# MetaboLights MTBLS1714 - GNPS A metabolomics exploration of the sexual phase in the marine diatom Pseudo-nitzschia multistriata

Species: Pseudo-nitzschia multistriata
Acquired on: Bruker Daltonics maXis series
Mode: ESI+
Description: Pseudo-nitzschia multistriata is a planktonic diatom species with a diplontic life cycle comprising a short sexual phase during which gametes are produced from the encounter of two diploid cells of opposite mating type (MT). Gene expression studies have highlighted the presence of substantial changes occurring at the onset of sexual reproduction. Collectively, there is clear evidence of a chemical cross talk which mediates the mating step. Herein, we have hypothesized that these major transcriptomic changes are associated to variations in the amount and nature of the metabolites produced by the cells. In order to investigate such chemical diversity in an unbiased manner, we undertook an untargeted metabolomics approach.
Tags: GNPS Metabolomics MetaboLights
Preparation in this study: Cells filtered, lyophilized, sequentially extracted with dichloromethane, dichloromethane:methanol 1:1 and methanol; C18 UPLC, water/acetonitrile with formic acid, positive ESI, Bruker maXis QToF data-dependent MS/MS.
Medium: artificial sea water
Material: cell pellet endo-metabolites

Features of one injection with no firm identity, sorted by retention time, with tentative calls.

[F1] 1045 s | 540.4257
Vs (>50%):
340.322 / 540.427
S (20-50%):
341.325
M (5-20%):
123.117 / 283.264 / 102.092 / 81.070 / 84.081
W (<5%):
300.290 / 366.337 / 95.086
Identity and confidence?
C31H58NO6+; most likely C31H57NO6 as [M+H]+. No structure assigned. Estimated probability 0.80.
Ranked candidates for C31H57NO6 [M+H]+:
  0.23 CCCCCCCCCCCCCCCC(=O)OCCN1C(C)(C)CC(OC(=O)CCC(=O)O)CC1(C)C (in silico)
  0.77 something else
Fragment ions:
  81.070 C6H9+
  84.081 C5H10N+
  102.092 C5H12NO+
  123.117 C9H15+
  283.264 C18H35O2+
  300.290 C18H38NO2+
  340.322 C21H42NO2+
  540.427 C31H58NO6+ precursor

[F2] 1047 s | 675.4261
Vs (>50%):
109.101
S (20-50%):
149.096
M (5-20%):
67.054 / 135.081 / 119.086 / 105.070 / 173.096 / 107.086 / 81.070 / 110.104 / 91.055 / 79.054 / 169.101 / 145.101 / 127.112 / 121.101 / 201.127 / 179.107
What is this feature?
Tentatively CC(=O)OC1CC(C)(C)C(=C=CC(=CC=CC(C)=CC=CC=C(C)C=CC=C(C)C(=O)CC23OC2(C)CC(O)CC3(C)C)CO)C(C)(O)C1 or a related isomer (C42H58O7, [M+H]+). Estimated probability 0.52.
Ranked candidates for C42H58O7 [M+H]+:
  0.26 CC(=O)OC1CC(C)(C)C(=C=CC(=CC=CC(C)=CC=CC=C(C)C=CC=C(C)C(=O)CC23OC2(C)CC(O)CC3(C)C)CO)C(C)(O)C1
  0.04 CC(=O)OC1CC(C)(C)C(=C2OC2C(C)=CC=CC(C)=CC=CC=C(C)C=CC=C(C)C(=O)CC23OC2(C)CC(O)CC3(C)C)C(C)(O)C1
  0.70 something else
Fragment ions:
  67.054 C5H7+
  79.054 C6H7+
  81.070 C6H9+
  91.055 C7H7+
  105.070 C8H9+
  107.086 C8H11+
  109.101 C8H13+
  119.086 C9H11+
  121.101 C9H13+
  127.112 C8H15O+
  135.081 C9H11O+
  145.101 C11H13+
  149.096 C10H13O+
  169.101 C13H13+
  173.096 C12H13O+
  179.107 C11H15O2+
  201.127 C14H17O+

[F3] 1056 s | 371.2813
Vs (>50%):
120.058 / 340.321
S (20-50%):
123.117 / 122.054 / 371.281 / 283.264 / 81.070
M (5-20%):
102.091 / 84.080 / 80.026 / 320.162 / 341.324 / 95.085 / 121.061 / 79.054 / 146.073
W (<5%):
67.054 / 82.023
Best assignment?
Low-mass fragments fit 123.117 C9H15+, 102.091 C5H12NO+, 95.085 C7H11+, 84.080 C5H10N+, 81.070 C6H9+, 79.054 C6H7+.

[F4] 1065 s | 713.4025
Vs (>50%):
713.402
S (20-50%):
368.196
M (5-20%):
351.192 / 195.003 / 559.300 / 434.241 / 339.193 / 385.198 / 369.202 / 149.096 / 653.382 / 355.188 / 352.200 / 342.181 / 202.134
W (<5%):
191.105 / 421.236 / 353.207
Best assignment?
Best ion formula, uncertain: C42H58NaO8+. Estimated probability 0.88.
Fragment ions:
  149.096 C10H13O+
  191.105 C10H16NaO2+
  339.193 C20H28NaO3+
  342.181 C19H27NaO4+•
  351.192 C21H28NaO3+
  355.188 C20H28NaO4+
  368.196 C21H29NaO4+•
  385.198 C21H30NaO5+
  421.236 C25H34NaO4+
  653.382 C40H54NaO6+ loss of C2H4O2
  713.402 C42H58NaO8+ precursor

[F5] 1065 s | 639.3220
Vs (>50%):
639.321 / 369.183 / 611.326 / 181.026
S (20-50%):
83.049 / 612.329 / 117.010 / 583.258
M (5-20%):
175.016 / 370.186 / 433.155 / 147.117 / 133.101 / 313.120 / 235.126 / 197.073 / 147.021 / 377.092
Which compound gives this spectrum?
Losses from the precursor: CO to 611.326, C4H8 to 583.258. Low-mass fragments fit 147.117 C11H15+, 133.101 C10H13+, 83.049 C5H7O+.

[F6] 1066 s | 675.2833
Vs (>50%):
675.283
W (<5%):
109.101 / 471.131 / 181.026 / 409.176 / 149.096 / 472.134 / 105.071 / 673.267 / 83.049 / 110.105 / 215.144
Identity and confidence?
Low-mass fragments fit 149.096 C10H13O+, 109.101 C8H13+.

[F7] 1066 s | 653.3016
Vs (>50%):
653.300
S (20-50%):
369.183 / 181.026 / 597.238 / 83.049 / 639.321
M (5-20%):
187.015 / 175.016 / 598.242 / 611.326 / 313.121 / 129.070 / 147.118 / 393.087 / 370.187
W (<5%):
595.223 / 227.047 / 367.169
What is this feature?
Best ion formula, uncertain: C33H51O9P2+. Estimated probability 0.54.
Fragment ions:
  83.049 C5H7O+
  129.070 C10H9+
  147.118 C11H15+
  175.016 C6H8O4P+
  181.026 C5H10O5P+
  187.015 C7H8O4P+
  227.047 C10H12O4P+
  313.121 C15H22O5P+
  367.169 C19H28O5P+
  369.183 C19H30O5P+
  393.087 C15H23O8P2+
  595.223 C29H41O9P2+ loss of C4H10
  597.238 C29H43O9P2+ loss of C4H8
  653.300 C33H51O9P2+ precursor

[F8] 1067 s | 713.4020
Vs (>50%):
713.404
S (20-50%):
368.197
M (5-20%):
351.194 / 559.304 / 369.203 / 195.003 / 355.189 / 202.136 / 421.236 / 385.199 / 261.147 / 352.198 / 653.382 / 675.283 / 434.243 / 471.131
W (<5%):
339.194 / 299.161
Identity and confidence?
Best ion formula, uncertain: C42H58NaO8+. Estimated probability 0.88.
Fragment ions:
  202.136 C14H18O+•
  261.147 C14H22NaO3+
  299.161 C17H24NaO3+
  339.194 C20H28NaO3+
  351.194 C21H28NaO3+
  355.189 C20H28NaO4+
  368.197 C21H29NaO4+•
  385.199 C21H30NaO5+
  421.236 C25H34NaO4+
  434.243 C26H35NaO4+•
  653.382 C40H54NaO6+ loss of C2H4O2
  713.404 C42H58NaO8+ precursor
